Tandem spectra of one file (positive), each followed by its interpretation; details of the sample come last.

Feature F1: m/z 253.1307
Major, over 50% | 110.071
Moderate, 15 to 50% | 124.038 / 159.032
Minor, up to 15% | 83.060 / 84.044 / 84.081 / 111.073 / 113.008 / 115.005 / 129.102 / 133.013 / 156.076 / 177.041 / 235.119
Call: Tentatively Histidylproline, NC(Cc1c[nH]cn1)C(=O)N1CCCC1C(=O)O or a related isomer (C11H16N4O3, [M+H]+). Class: Carboxylic acids and derivatives. A better scan would help confirm this. Eluted at 0.8 min.
Peaks: 235.119 = C11H15N4O2+ (H2O lost); 177.041 = C9H7NO3+•; 156.076 = C6H10N3O2+ (C5H7NO lost); 129.102 = C6H13N2O+ (C5H4N2O2 lost); 110.071 = C5H8N3+ (C6H9NO3 lost); 84.081 = C5H10N+ (C6H7N3O3 lost); 84.044 = C4H6NO+ (C7H11N3O2 lost); 83.060 = C4H7N2+ (C7H10N2O3 lost)
Possible structures for C11H16N4O3 [M+H]+ (probability): Histidylproline, NC(Cc1c[nH]cn1)C(=O)N1CCCC1C(=O)O, p=0.44; Pro-His, O=C(O)C(Cc1cnc[nH]1)NC(=O)C1CCCN1, p=0.03; something else, p=0.53

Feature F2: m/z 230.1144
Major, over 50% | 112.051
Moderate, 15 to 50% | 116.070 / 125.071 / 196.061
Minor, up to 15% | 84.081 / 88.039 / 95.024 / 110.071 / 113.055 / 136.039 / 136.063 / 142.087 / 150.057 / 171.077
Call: Tentatively asparagylproline, NC(=O)CC(N)C(=O)N1CCCC1C(=O)O or a related isomer (C9H15N3O4, [M+H]+). Class: Carboxylic acids and derivatives. Eluted at 0.8 min.
Peaks: 136.039 = C7H6NO2+ (C2H10N2O2 lost); 125.071 = C6H9N2O+ (C3H7NO3 lost); 116.070 = C5H10NO2+ (C4H6N2O2 lost); 112.051 = C4H6N3O+ (C5H10O3 lost); 110.071 = C5H8N3+ (C4H8O4 lost); 95.024 = C4H3N2O+ (C5H13NO3 lost); 88.039 = C3H6NO2+ (C6H10N2O2 lost); 84.081 = C5H10N+ (C4H6N2O4 lost)
Possible structures for C9H15N3O4 [M+H]+ (probability): asparagylproline, NC(=O)CC(N)C(=O)N1CCCC1C(=O)O, p=0.50; something else, p=0.50

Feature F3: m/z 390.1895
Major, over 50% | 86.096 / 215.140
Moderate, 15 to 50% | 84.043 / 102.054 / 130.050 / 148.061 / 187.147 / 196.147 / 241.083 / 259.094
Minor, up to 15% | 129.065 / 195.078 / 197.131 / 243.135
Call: Tentatively Glu-Leu-Glu, CC(C)CC(NC(=O)C(N)CCC(=O)O)C(=O)NC(CCC(=O)O)C(=O)O or a related isomer (C16H27N3O8, [M+H]+). Class: Polypeptides. Eluted at 1.6 min.
Peaks: 259.094 = C10H15N2O6+ (C6H13NO2 lost); 243.135 = C14H17N3O+•; 241.083 = C10H13N2O5+ (C6H15NO3 lost); 215.140 = C13H17N3+•; 187.147 = C14H19+; 148.061 = C5H10NO4+; 130.050 = C5H8NO3+; 86.096 = C5H12N+; 84.043 = C4H6NO+

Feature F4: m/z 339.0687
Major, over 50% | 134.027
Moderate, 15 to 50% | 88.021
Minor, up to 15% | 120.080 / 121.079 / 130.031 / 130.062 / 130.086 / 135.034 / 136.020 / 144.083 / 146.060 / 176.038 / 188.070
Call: Fragments with one fitting formula: 120.080 C8H10N+. Formula candidates: C14H16ClN4O2S+ 0.43. Eluted at 2.9 min.

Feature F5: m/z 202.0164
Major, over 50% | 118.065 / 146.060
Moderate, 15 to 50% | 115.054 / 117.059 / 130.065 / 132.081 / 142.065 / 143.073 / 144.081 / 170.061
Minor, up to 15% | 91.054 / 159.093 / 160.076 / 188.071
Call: No annotation. Eluted at 3.0 min.

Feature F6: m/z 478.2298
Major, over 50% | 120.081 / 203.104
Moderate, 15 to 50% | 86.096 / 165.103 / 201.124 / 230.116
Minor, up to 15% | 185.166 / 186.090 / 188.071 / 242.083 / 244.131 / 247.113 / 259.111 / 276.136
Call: C22H32N5O7+; most likely C22H31N5O7 as [M+H]+. No structure assigned. Eluted at 3.0 min.
Peaks: 259.111 = C19H15O+; 247.113 = C18H15O+; 242.083 = C17H10N2+•; 203.104 = C11H13N3O+•; 201.124 = C9H17N2O3+; 188.071 = C11H10NO2+; 186.090 = C10H10N4+•; 165.103 = C9H13N2O+; 120.081 = C8H10N+; 86.096 = C5H12N+
Possible structures for C22H31N5O7 [M+H]+ (probability): NC(=O)CCC(NC(=O)C(N)Cc1ccccc1)C(=O)N1CCCC1C(=O)NC(CO)C(=O)O (in silico), p=0.22; something else, p=0.78

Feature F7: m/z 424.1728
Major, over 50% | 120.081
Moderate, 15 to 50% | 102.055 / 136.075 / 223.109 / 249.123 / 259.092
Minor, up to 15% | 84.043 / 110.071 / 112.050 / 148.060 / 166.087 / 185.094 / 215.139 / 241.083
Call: Tentatively Phe-Glu-Glu, NC(Cc1ccccc1)C(=O)NC(CCC(=O)O)C(=O)NC(CCC(=O)O)C(=O)O or a related isomer (C19H25N3O8, [M+H]+). Eluted at 3.1 min.
Peaks: 259.092 = C10H15N2O6+ (C9H11NO2 lost); 249.123 = C13H17N2O3+ (C6H9NO5 lost); 223.109 = C14H13N3+•; 215.139 = C10H19N2O3+; 148.060 = C5H10NO4+; 136.075 = C8H10NO+; 120.081 = C8H10N+; 112.050 = C4H6N3O+; 110.071 = C5H8N3+; 102.055 = C4H8NO2+
Possible structures for C19H25N3O8 [M+H]+ (probability): Phe-Glu-Glu, NC(Cc1ccccc1)C(=O)NC(CCC(=O)O)C(=O)NC(CCC(=O)O)C(=O)O, p=0.39; Glu-Phe-Glu, NC(CCC(=O)O)C(=O)NC(Cc1ccccc1)C(=O)NC(CCC(=O)O)C(=O)O, p=0.09; something else, p=0.52

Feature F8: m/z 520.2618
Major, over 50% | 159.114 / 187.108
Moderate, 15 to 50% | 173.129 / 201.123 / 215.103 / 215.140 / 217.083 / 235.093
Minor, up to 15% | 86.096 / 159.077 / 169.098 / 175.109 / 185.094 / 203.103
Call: Best ion formula, uncertain: C21H38N5O10+. This ion alone may not settle the call. Eluted at 3.2 min.
Peaks: 235.093 = C8H15N2O6+; 217.083 = C11H11N3O2+•; 215.140 = C10H19N2O3+; 215.103 = C9H15N2O4+; 203.103 = C8H15N2O4+; 201.123 = C9H17N2O3+; 187.108 = C8H15N2O3+; 185.094 = C11H11N3+•; 173.129 = C8H17N2O2+; 169.098 = C8H13N2O2+; 159.114 = C7H15N2O2+; 159.077 = C6H11N2O3+; 86.096 = C5H12N+

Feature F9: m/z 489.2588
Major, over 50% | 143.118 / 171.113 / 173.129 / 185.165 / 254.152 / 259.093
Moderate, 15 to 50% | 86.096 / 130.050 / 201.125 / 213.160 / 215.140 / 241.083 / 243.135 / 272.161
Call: Fragments with one fitting formula: 130.050 C5H8NO3+, 86.096 C5H12N+. Eluted at 3.2 min.

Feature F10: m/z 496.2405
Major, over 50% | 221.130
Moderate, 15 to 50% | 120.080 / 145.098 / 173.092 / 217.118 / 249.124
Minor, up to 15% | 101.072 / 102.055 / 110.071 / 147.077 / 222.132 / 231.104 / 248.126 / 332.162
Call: Fragments with one fitting formula: 173.092 C7H13N2O3+, 120.080 C8H10N+, 102.055 C4H8NO2+. Eluted at 3.3 min.

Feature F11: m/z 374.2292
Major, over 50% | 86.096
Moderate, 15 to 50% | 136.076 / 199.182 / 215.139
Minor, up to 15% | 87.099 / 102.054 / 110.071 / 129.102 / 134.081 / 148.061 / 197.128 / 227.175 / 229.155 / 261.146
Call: Tentatively Leu-Leu-Glu, CC(C)CC(N)C(=O)NC(CC(C)C)C(=O)NC(CCC(=O)O)C(=O)O or a related isomer (C17H31N3O6, [M+H]+). Eluted at 3.3 min.
Peaks: 261.146 = C11H21N2O5+ (C6H11NO lost); 229.155 = C11H21N2O3+ (C6H11NO3 lost); 227.175 = C12H23N2O2+ (C5H9NO4 lost); 215.139 = C10H19N2O3+ (C7H13NO3 lost); 197.128 = C10H17N2O2+ (C7H15NO4 lost); 148.061 = C5H10NO4+; 136.076 = C8H10NO+; 134.081 = C5H12NO3+; 129.102 = C6H13N2O+; 110.071 = C5H8N3+; 86.096 = C5H12N+
Possible structures for C17H31N3O6 [M+H]+ (probability): Leu-Leu-Glu, CC(C)CC(N)C(=O)NC(CC(C)C)C(=O)NC(CCC(=O)O)C(=O)O, p=0.25; Ile-Ile-Glu, CCC(C)C(N)C(=O)NC(C(=O)NC(CCC(=O)O)C(=O)O)C(C)CC, p=0.10; Leu-Ile-Glu, CCC(C)C(NC(=O)C(N)CC(C)C)C(=O)NC(CCC(=O)O)C(=O)O, p=0.08; Ile-Leu-Glu, CCC(C)C(N)C(=O)NC(CC(C)C)C(=O)NC(CCC(=O)O)C(=O)O, p=0.06; Leu-Glu-Leu, CC(C)CC(N)C(=O)NC(CCC(=O)O)C(=O)NC(CC(C)C)C(=O)O, p=0.03; something else, p=0.48

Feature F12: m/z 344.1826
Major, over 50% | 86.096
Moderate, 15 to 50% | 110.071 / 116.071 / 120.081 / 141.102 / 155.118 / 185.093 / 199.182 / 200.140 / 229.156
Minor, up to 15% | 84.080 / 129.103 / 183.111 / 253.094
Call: C15H26N3O6+; most likely C15H25N3O6 as [M+H]+. No structure assigned. A better scan would help confirm this. Eluted at 3.4 min.
Peaks: 253.094 = C12H15NO5+•; 229.156 = C14H19N3+•; 200.140 = C9H18N3O2+ (C6H8O4 lost); 185.093 = C8H13N2O3+ (C7H13NO3 lost); 155.118 = C8H15N2O+ (C7H11NO5 lost); 141.102 = C7H13N2O+; 129.103 = C6H13N2O+; 120.081 = C8H10N+; 116.071 = C5H10NO2+; 110.071 = C5H8N3+; 86.096 = C5H12N+; 84.080 = C5H10N+
Possible structures for C15H25N3O6 [M+H]+ (probability): Asp-Pro-Ile, CCC(C)C(NC(=O)C1CCCN1C(=O)C(N)CC(=O)O)C(=O)O, p=0.15; Asp-Pro-Leu, CC(C)CC(NC(=O)C1CCCN1C(=O)C(N)CC(=O)O)C(=O)O, p=0.11; something else, p=0.74

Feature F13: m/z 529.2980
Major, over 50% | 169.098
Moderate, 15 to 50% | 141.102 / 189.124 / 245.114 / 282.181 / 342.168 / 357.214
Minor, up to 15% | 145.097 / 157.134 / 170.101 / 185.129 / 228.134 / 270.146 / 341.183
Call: Best ion formula, uncertain: C23H41N6O8+. This ion alone may not settle the call. Eluted at 3.4 min.
Peaks: 357.214 = C16H29N4O5+ (C7H12N2O3 lost); 342.168 = C20H24NO4+ (C3H17N5O4 lost); 282.181 = C14H24N3O3+; 270.146 = C12H20N3O4+; 228.134 = C10H18N3O3+; 189.124 = C8H17N2O3+; 185.129 = C9H17N2O2+; 169.098 = C8H13N2O2+; 157.134 = C8H17N2O+; 145.097 = C6H13N2O2+; 141.102 = C7H13N2O+

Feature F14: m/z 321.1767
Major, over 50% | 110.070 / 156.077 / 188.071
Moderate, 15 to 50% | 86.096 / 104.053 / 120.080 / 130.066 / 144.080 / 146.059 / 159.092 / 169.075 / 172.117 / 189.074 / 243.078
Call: Fragments with one fitting formula: 130.066 C9H8N+, 120.080 C8H10N+, 110.070 C5H8N3+, 86.096 C5H12N+. Eluted at 3.4 min.

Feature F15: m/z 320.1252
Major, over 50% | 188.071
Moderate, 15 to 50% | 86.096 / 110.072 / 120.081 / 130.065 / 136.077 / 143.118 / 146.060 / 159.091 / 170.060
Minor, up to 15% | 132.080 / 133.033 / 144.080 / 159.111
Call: Tentatively aspartyltryptophan, NC(CC(=O)O)C(=O)NC(Cc1c[nH]c2ccccc12)C(=O)O or a related isomer (C15H17N3O5, [M+H]+). Eluted at 3.5 min.
Peaks: 188.071 = C11H10NO2+ (C4H8N2O3 lost); 170.060 = C11H8NO+ (C4H10N2O4 lost); 159.091 = C10H11N2+ (C5H7NO5 lost); 146.060 = C9H8NO+ (C6H10N2O4 lost); 144.080 = C10H10N+ (C5H8N2O5 lost); 132.080 = C9H10N+ (C6H8N2O5 lost); 130.065 = C9H8N+ (C6H10N2O5 lost); 120.081 = C8H10N+; 110.072 = C5H8N3+; 86.096 = C5H12N+
Possible structures for C15H17N3O5 [M+H]+ (probability): aspartyltryptophan, NC(CC(=O)O)C(=O)NC(Cc1c[nH]c2ccccc12)C(=O)O, p=0.55; NC(CC(=O)NC(Cc1c[nH]c2ccccc12)C(=O)O)C(=O)O, p=0.04; something else, p=0.41

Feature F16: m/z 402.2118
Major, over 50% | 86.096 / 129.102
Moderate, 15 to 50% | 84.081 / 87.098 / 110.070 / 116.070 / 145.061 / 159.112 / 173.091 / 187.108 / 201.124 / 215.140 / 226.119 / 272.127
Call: Fragments with one fitting formula: 173.091 C7H13N2O3+, 145.061 C5H9N2O3+, 129.102 C6H13N2O+, 116.070 C5H10NO2+, 86.096 C5H12N+, 84.081 C5H10N+. Eluted at 3.5 min.

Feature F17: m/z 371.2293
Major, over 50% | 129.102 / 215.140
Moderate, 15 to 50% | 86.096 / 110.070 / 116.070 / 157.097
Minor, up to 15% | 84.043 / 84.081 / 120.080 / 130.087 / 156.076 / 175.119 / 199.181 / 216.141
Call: Best ion formula, uncertain: C17H31N4O5+. Eluted at 3.5 min.
Peaks: 215.140 = C10H19N2O3+ (C7H12N2O2 lost); 199.181 = C11H23N2O+ (C6H8N2O4 lost); 175.119 = C6H15N4O2+ (C11H16O3 lost); 157.097 = C7H13N2O2+; 156.076 = C6H10N3O2+; 129.102 = C6H13N2O+; 120.080 = C8H10N+; 116.070 = C5H10NO2+; 86.096 = C5H12N+; 84.081 = C5H10N+

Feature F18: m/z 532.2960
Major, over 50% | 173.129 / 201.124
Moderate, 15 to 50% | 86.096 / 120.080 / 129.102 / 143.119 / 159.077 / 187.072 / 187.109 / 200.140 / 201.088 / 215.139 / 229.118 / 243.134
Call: Fragments with one fitting formula: 120.080 C8H10N+, 86.096 C5H12N+. Eluted at 3.5 min.

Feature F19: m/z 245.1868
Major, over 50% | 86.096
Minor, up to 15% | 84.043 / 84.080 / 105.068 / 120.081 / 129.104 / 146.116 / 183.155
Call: [M+H]+ of C12H24N2O3; probably H-Ile-Leu-OH, CCC(C)C(N)C(=O)NC(CC(C)C)C(=O)O or a near isomer. Class: Carboxylic acids and derivatives. Eluted at 3.6 min.
Peaks: 120.081 = C8H10N+ (C4H15NO3 lost); 86.096 = C5H12N+ (C7H13NO3 lost); 84.080 = C5H10N+ (C7H15NO3 lost)
Possible structures for C12H24N2O3 [M+H]+ (probability): Leucylleucine, CC(C)CC(N)C(=O)NC(CC(C)C)C(=O)O, p=0.30; H-Leu-Ile-OH, CCC(C)C(NC(=O)C(N)CC(C)C)C(=O)O, p=0.08; H-Ile-Leu-OH, CCC(C)C(N)C(=O)NC(CC(C)C)C(=O)O, p=0.06; Isoleucylisoleucine, CCC(C)C(N)C(=O)NC(C(=O)O)C(C)CC, p=0.04; something else, p=0.52

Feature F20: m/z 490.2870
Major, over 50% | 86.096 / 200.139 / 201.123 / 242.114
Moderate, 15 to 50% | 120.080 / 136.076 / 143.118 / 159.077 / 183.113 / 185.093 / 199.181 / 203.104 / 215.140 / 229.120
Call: Ion formula C21H40N5O8+; adduct and structure open. Class: Polypeptides. A better scan would help confirm this. Eluted at 3.6 min.
Peaks: 242.114 = C10H16N3O4+; 229.120 = C13H15N3O+•; 215.140 = C10H19N2O3+; 203.104 = C8H15N2O4+; 201.123 = C9H17N2O3+; 200.139 = C9H18N3O2+; 199.181 = C11H23N2O+; 183.113 = C9H15N2O2+; 159.077 = C6H11N2O3+; 143.118 = C7H15N2O+; 136.076 = C8H10NO+; 120.080 = C8H10N+; 86.096 = C5H12N+

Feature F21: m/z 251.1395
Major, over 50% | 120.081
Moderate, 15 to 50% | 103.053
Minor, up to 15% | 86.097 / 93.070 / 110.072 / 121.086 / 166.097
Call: Tentatively 2-[[(2S)-2-aminobutanoyl]amino]-3-phenylpropanoic acid, CCC(N)C(=O)NC(Cc1ccccc1)C(=O)O or a related isomer (C13H18N2O3, [M+H]+). Class: Carboxylic acids and derivatives. Eluted at 3.6 min.
Peaks: 120.081 = C8H10N+ (C5H9NO3 lost); 103.053 = C8H7+ (C5H12N2O3 lost); 86.097 = C5H12N+ (C8H7NO3 lost)

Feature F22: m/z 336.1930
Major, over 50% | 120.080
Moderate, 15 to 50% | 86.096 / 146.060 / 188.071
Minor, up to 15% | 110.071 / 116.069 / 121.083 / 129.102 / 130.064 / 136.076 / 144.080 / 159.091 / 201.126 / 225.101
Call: Tentatively Phe-Ile-Gly, CCC(C)C(NC(=O)C(N)Cc1ccccc1)C(=O)NCC(=O)O or a related isomer (C17H25N3O4, [M+H]+). Eluted at 3.7 min.
Peaks: 225.101 = C14H13N2O+ (C3H13NO3 lost); 201.126 = C14H17O+ (C3H9N3O3 lost); 188.071 = C11H10NO2+ (C6H16N2O2 lost); 159.091 = C10H11N2+ (C7H15NO4 lost); 146.060 = C9H8NO+ (C8H18N2O3 lost); 136.076 = C8H10NO+; 129.102 = C6H13N2O+; 120.080 = C8H10N+; 110.071 = C5H8N3+; 86.096 = C5H12N+
Possible structures for C17H25N3O4 [M+H]+ (probability): Phe-Leu-Gly, CC(C)CC(NC(=O)C(N)Cc1ccccc1)C(=O)NCC(=O)O, p=0.11; Phe-Ile-Gly, CCC(C)C(NC(=O)C(N)Cc1ccccc1)C(=O)NCC(=O)O, p=0.10; something else, p=0.79

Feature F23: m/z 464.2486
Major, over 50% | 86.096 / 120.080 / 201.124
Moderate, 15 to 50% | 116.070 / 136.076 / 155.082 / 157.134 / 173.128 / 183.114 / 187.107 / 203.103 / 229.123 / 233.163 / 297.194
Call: Fragments with one fitting formula: 157.134 C8H17N2O+, 136.076 C8H10NO+, 120.080 C8H10N+, 116.070 C5H10NO2+, 86.096 C5H12N+. Eluted at 3.7 min.

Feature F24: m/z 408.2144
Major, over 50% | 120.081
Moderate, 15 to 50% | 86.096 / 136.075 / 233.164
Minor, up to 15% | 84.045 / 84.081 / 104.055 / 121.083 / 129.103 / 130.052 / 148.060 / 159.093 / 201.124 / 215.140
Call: Tentatively Leu-Phe-Glu, CC(C)CC(N)C(=O)NC(Cc1ccccc1)C(=O)NC(CCC(=O)O)C(=O)O or a related isomer (C20H29N3O6, [M+H]+). Eluted at 3.7 min.
Peaks: 233.164 = C14H21N2O+ (C6H9NO5 lost); 201.124 = C9H17N2O3+; 148.060 = C5H10NO4+; 136.075 = C8H10NO+; 129.103 = C6H13N2O+; 120.081 = C8H10N+; 86.096 = C5H12N+; 84.081 = C5H10N+; 84.045 = C4H6NO+
Possible structures for C20H29N3O6 [M+H]+ (probability): Ile-Phe-Glu, CCC(C)C(N)C(=O)NC(Cc1ccccc1)C(=O)NC(CCC(=O)O)C(=O)O, p=0.17; Leu-Phe-Glu, CC(C)CC(N)C(=O)NC(Cc1ccccc1)C(=O)NC(CCC(=O)O)C(=O)O, p=0.12; something else, p=0.71

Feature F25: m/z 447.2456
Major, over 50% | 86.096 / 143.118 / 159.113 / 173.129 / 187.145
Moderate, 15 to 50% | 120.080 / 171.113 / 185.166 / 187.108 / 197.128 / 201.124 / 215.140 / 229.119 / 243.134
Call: Best ion formula, uncertain: C19H35N4O8+. Eluted at 3.7 min.
Peaks: 243.134 = C11H19N2O4+; 229.119 = C10H17N2O4+; 215.140 = C10H19N2O3+; 201.124 = C9H17N2O3+; 197.128 = C10H17N2O2+; 187.108 = C8H15N2O3+; 173.129 = C8H17N2O2+; 171.113 = C8H15N2O2+; 159.113 = C7H15N2O2+; 143.118 = C7H15N2O+; 120.080 = C8H10N+; 86.096 = C5H12N+

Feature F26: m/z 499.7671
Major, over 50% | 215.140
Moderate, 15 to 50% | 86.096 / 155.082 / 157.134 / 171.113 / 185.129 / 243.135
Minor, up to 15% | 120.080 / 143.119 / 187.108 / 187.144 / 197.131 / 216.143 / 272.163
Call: Fragments with one fitting formula: 157.134 C8H17N2O+, 120.080 C8H10N+, 86.096 C5H12N+. Eluted at 3.7 min.

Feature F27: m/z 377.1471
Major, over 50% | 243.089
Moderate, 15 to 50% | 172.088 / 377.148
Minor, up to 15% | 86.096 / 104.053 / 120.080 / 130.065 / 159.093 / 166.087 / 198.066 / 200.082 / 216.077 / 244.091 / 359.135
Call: [M+H]+ of C17H20N4O6, probably Riboflavin, Cc1cc2nc3c(=O)[nH]c(=O)nc-3n(CC(O)C(O)C(O)CO)c2cc1C. Class: Pteridines and derivatives. Eluted at 3.8 min.
Peaks: 377.148 = precursor; 359.135 = C17H19N4O5+ (H2O lost); 243.089 = C14H13NO3+•; 216.077 = C11H10N3O2+ (C6H11NO4 lost); 200.082 = C11H10N3O+ (C6H11NO5 lost); 198.066 = C11H8N3O+ (C6H13NO5 lost); 172.088 = C10H10N3+; 130.065 = C9H8N+; 120.080 = C8H10N+; 86.096 = C5H12N+
Possible structures for C17H20N4O6 [M+H]+ (probability): Riboflavin, Cc1cc2nc3c(=O)[nH]c(=O)nc-3n(CC(O)C(O)C(O)CO)c2cc1C, p=0.90; something else, p=0.10

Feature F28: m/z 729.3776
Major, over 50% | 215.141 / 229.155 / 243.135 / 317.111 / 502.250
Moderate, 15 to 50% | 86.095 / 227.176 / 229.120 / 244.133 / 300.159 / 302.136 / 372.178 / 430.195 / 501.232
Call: Not annotated. Eluted at 4.0 min.

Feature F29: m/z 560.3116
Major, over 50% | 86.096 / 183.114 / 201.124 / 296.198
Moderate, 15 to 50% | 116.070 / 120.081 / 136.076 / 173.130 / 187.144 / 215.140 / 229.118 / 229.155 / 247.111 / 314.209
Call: Best ion formula, uncertain: C25H46N5O7S+. Eluted at 4.0 min.
Peaks: 296.198 = C15H26N3O3+; 229.155 = C11H21N2O3+; 229.118 = C10H17N2O4+; 215.140 = C10H19N2O3+; 187.144 = C9H19N2O2+; 136.076 = C8H10NO+; 120.081 = C8H10N+; 116.070 = C5H10NO2+; 86.096 = C5H12N+

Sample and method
Species: Kyphosus vaigiensis
Mass spectrometer: maXis
Preparation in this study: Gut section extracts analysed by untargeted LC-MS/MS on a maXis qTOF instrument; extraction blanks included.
Material: gut (foregut or midgut)
Setting: farmed
Treatment: mixed Sargassum and Gracilaria diet
Study: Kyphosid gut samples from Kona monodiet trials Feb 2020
Tags: fish, seaweed, digestion, metabolomics
